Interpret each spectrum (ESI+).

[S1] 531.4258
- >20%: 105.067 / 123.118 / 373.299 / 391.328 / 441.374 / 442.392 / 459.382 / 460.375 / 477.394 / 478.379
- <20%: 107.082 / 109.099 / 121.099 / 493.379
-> Neutral losses: 3 H2O to 477.394. Fragments with one fitting formula: 123.118 C9H15+. RT = 1116 s

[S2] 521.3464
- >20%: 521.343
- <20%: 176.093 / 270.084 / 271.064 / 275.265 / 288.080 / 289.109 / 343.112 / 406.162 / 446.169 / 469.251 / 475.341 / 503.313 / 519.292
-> Neutral losses: CH2O2 to 475.341. Candidate ion formulas, none certain: C31H45N4O3+ (49% of fragment height). RT = 1119 s

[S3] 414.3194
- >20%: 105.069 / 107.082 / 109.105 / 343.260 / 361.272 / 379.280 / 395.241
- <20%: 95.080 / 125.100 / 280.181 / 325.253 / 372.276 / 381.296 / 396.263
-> Neutral losses: H2O + NH3 to 379.280. Candidate ion formulas, none certain: C23H44NO5+ (54% of fragment height). RT = 1119 s

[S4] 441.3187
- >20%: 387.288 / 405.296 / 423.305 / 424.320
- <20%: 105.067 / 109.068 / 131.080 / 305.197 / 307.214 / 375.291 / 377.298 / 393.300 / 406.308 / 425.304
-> Neutral losses: H2O to 423.305, 2 H2O to 405.296, 3 H2O to 387.288, CH2O2 + H2O to 377.298. RT = 1122 s

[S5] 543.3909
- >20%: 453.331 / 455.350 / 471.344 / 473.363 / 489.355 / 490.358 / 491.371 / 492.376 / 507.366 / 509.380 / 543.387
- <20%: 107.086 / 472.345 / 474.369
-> Ion C30H55O8+, likely [M+H]+ of C30H54O8; structure open. RT = 1125 s

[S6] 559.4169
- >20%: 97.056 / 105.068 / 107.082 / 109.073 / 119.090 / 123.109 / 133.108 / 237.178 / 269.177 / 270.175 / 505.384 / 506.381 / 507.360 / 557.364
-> Neutral losses: 3 H2O to 505.384. RT = 1129 s

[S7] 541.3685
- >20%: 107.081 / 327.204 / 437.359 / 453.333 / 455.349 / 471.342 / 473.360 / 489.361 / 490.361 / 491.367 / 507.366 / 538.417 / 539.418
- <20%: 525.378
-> Not annotated. RT = 1131 s

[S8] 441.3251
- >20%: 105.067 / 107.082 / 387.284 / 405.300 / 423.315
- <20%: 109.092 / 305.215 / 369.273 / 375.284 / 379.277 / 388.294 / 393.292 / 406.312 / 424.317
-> Neutral losses: H2O to 423.315, 2 H2O to 405.300. RT = 1138 s

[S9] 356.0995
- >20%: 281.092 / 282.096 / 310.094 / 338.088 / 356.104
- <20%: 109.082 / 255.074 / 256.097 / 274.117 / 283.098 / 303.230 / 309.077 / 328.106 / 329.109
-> Ion C21H14N3O3+, likely [M+H]+ of C21H13N3O3; structure open. This scan alone may not settle the call. (p = 0.70). RT = 1144 s.
Annotated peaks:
310.094 C20H12N3O+ (loss of CH2O2)
328.106 C20H14N3O2+ (loss of CO)
338.088 C21H12N3O2+ (loss of H2O)
356.104 C21H14N3O3+ precursor
Possible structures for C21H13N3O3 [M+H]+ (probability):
O=C(O)c1cc2c([nH]c3ccccc32)c(=O)c(-c2c[nH]c3ccccc23)n1: 0.21
something else: 0.79

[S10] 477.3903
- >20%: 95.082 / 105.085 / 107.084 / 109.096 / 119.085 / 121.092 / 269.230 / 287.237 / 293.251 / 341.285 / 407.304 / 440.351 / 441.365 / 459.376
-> Neutral losses: H2O to 459.376, 2 H2O to 441.365. RT = 1149 s

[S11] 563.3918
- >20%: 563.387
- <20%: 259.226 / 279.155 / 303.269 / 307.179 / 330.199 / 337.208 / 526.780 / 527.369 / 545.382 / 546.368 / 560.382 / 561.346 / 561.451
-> Neutral losses: H2O to 545.382, 2 H2O to 527.369. RT = 1155 s

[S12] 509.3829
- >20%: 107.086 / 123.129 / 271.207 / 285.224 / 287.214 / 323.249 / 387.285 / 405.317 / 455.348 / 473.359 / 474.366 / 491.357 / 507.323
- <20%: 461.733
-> Best ion formula, uncertain: C30H53O6+. Some main peaks are unassigned, so the spectrum may be mixed. RT = 1158 s

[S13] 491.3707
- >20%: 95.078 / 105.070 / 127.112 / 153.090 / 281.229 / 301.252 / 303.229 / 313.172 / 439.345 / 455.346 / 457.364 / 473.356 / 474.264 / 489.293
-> Best ion formula, uncertain: C30H51O5+. This ion alone may not settle the call. RT = 1159 s

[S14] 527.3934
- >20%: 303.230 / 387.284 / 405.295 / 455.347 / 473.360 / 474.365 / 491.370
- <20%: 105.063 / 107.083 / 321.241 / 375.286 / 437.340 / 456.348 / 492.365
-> Best ion formula, uncertain: C30H55O7+. (p = 0.63). RT = 1163 s.
Annotated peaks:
107.083 C8H11+
321.241 C20H33O3+
437.340 C30H45O2+ (loss of H10O5)
455.347 C30H47O3+ (loss of H8O4)
473.360 C30H49O4+ (loss of 3 H2O)
491.370 C30H51O5+ (loss of 2 H2O)

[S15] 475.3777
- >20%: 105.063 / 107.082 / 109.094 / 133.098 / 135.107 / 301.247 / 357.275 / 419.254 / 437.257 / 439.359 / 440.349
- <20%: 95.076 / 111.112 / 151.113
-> Best ion formula, uncertain: C30H51O4+. Some main peaks are unassigned, so the spectrum may be mixed. RT = 1171 s

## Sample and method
Source: Bacteria (unidentified marine isolate)
Mass spectrometer: micrOTOF-Q II
Material: bacterial culture extract
Extract: ethyl acetate
Method: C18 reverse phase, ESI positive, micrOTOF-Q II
Medium: A1 liquid medium
Insecticidal activity class: C
Title: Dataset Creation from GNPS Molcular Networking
Keywords: Marine, Bacteria
MassIVE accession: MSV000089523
